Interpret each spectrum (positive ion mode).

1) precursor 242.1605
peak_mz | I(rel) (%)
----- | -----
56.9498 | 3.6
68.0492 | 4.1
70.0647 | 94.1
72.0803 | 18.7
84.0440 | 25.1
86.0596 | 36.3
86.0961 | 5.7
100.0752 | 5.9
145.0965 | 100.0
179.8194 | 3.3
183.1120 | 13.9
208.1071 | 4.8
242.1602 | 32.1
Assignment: Best ion formula, uncertain: C10H20N5O2+. The spectrum may be mixed. Elutes at 528 s. Energy setting: 35.
Annotated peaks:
68.0492 C4H6N+
70.0647 C4H8N+
72.0803 C4H10N+
84.0440 C4H6NO+
86.0596 C4H8NO+
86.0961 C5H12N+
100.0752 C5H10NO+
145.0965 C6H13N2O2+
183.1120 C9H15N2O2+
242.1602 C10H20N5O2+ (precursor)

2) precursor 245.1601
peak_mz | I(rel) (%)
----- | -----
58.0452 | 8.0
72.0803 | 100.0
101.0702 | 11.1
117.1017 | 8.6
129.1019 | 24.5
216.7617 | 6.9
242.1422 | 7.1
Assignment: Ion C10H21N4O3+, likely [M+H]+ of C10H20N4O3; structure open. Elutes at 520 s. Energy setting: 35.
Annotated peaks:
72.0803 C4H10N+
101.0702 C4H9N2O+
117.1017 C5H13N2O+
129.1019 C6H13N2O+

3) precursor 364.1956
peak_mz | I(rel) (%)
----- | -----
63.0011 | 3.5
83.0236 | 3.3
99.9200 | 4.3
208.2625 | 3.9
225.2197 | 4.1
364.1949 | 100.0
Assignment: Best ion formula, uncertain: C15H27N5NaO4+. This ion alone may not settle the call. Elutes at 521 s. Energy setting: 35.

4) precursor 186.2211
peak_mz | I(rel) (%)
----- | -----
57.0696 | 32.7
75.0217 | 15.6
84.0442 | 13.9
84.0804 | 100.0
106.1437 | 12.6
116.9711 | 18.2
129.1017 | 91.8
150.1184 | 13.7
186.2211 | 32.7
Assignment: The ion is C12H28N+. This scan alone may not settle the call. The spectrum may be mixed. Elutes at 519 s. Energy setting: 35.

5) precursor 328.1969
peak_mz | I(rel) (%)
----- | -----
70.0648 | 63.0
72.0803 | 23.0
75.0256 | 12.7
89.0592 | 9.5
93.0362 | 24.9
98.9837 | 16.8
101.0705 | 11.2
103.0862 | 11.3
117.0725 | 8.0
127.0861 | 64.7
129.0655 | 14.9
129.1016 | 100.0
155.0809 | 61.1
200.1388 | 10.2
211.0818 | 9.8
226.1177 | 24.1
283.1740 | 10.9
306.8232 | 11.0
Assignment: Best ion formula, uncertain: C14H26N5O4+. Elutes at 523 s. Energy setting: 35.
Annotated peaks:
70.0648 C4H8N+
72.0803 C4H10N+
101.0705 C4H9N2O+
103.0862 C4H11N2O+
127.0861 C6H11N2O+
129.0655 C5H9N2O2+
129.1016 C6H13N2O+
155.0809 C7H11N2O2+
200.1388 C9H18N3O2+
211.0818 C8H11N4O3+
226.1177 C10H16N3O3+

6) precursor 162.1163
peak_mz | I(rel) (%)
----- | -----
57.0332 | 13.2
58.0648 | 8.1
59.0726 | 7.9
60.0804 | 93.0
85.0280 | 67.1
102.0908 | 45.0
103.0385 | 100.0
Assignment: No confident formula. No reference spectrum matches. Elutes at 521 s. Energy setting: 35.

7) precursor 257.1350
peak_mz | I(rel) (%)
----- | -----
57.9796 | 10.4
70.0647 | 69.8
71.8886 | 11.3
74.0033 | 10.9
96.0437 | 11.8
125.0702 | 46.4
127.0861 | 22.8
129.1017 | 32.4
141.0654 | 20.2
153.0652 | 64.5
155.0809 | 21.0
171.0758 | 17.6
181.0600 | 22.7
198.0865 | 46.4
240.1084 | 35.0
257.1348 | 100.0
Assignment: Best ion formula, uncertain: C9H17N6O3+. Elutes at 525 s. Energy setting: 35.
Annotated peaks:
70.0647 C4H8N+
96.0437 C5H6NO+
125.0702 C6H9N2O+
127.0861 C6H11N2O+
129.1017 C6H13N2O+
141.0654 C6H9N2O2+
153.0652 C7H9N2O2+
155.0809 C7H11N2O2+
171.0758 C7H11N2O3+
198.0865 C8H12N3O3+
240.1084 C9H14N5O3+
257.1348 C9H17N6O3+ (precursor)

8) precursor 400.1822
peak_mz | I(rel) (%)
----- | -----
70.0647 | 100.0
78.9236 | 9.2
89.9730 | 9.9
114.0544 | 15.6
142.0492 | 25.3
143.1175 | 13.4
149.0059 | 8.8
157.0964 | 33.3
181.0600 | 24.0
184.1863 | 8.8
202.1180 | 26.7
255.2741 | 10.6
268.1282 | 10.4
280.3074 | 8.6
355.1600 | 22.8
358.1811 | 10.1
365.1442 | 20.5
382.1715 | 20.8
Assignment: Losses from the precursor: H2O to 382.1715, H2O + NH3 to 365.1442, CH3NO to 355.1600. No confident formula. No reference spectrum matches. Elutes at 528 s. Energy setting: 35.

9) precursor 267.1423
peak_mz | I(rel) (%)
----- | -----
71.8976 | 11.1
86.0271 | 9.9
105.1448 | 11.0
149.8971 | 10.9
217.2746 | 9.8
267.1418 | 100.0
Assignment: The ion is C10H20N4NaO3+. This ion alone may not settle the call. Elutes at 521 s. Energy setting: 35.

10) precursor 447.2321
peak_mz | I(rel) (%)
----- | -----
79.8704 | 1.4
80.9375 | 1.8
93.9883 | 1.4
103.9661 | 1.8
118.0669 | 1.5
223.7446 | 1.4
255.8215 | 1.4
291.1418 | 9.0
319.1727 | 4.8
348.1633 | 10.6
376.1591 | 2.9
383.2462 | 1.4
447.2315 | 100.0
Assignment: Ion C19H32N6NaO5+, likely [M+Na]+ of C19H32N6O5; structure open. This ion alone may not settle the call. Elutes at 526 s. Energy setting: 35.
Annotated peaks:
291.1418 C12H20N4NaO3+
319.1727 C14H24N4NaO3+
348.1633 C14H23N5NaO4+
447.2315 C19H32N6NaO5+ (precursor)

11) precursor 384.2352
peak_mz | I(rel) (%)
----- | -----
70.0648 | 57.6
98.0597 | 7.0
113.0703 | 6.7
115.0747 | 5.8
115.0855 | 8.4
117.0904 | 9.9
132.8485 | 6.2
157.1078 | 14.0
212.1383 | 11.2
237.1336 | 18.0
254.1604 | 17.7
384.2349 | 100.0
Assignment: No confident formula. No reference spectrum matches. Elutes at 527 s. Energy setting: 35.

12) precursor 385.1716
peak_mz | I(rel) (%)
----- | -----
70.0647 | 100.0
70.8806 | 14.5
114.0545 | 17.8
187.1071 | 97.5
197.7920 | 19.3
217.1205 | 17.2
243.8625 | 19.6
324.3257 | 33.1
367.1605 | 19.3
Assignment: Losses from the precursor: H2O to 367.1605. No confident formula. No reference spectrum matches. Elutes at 522 s. Energy setting: 35.

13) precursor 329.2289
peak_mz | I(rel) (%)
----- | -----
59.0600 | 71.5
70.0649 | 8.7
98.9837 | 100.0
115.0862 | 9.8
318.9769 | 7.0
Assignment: No confident formula. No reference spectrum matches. Elutes at 520 s. Energy setting: 35.

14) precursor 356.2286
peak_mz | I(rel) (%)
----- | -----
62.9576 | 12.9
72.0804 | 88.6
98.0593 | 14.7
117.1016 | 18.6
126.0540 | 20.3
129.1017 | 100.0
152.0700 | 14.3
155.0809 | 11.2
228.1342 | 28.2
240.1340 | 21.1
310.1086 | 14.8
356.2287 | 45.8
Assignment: Best ion formula, uncertain: C16H30N5O4+. This ion alone may not settle the call. Elutes at 527 s. Energy setting: 35.
Annotated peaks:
72.0804 C4H10N+
98.0593 C5H8NO+
117.1016 C5H13N2O+
126.0540 C6H8NO2+
129.1017 C6H13N2O+
152.0700 C8H10NO2+
155.0809 C7H11N2O2+
240.1340 C11H18N3O3+
356.2287 C16H30N5O4+ (precursor)

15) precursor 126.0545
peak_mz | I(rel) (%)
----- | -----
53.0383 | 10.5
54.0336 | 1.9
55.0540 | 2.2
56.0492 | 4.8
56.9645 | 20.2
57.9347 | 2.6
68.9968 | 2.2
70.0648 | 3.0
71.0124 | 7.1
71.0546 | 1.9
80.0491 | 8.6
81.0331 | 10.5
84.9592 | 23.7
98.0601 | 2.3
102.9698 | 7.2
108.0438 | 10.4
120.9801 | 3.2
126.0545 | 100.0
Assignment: Ion C6H8NO2+, likely [M+H]+ of C6H7NO2; structure open. Elutes at 519 s. Energy setting: 35.

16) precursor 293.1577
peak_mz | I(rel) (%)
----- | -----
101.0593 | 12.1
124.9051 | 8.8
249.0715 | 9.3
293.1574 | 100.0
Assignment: The ion is C12H22N4NaO3+. This ion alone may not settle the call. Elutes at 520 s. Energy setting: 35.

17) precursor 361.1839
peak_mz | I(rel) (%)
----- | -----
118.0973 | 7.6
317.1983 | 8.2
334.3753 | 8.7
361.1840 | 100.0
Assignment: The ion is C16H26N4NaO4+. This ion alone may not settle the call. Elutes at 529 s. Energy setting: 35.

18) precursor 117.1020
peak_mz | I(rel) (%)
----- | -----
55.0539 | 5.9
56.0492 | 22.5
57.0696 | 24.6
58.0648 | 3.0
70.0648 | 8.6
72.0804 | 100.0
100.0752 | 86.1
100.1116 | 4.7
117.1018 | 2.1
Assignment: The ion is C5H13N2O+. This scan alone may not settle the call. Elutes at 521 s. Energy setting: 35.
Structure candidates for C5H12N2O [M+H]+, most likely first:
N-(4-aminobutyl)formamide, NCCCCNC=O (in silico), p=0.11
not listed, p=0.89
Annotated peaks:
55.0539 C4H7+
56.0492 C3H6N+
57.0696 C4H9+
70.0648 C4H8N+
72.0804 C4H10N+
100.0752 C5H10NO+
117.1018 C5H13N2O+ (precursor)

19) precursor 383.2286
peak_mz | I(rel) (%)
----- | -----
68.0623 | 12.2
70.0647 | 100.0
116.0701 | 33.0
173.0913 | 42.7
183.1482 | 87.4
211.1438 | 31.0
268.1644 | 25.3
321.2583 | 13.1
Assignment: No confident formula. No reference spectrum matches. Elutes at 523 s. Energy setting: 35.

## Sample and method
Source: Homo sapiens
Mass spectrometer: Obitrap ID-X Tribrid
Time: 834 days post-mortem
Clinical group: deceased body donor
Material: tibial bone
Method: HILIC, positive ESI, metabolomics
Decomposition stage: Skeletonised
Project: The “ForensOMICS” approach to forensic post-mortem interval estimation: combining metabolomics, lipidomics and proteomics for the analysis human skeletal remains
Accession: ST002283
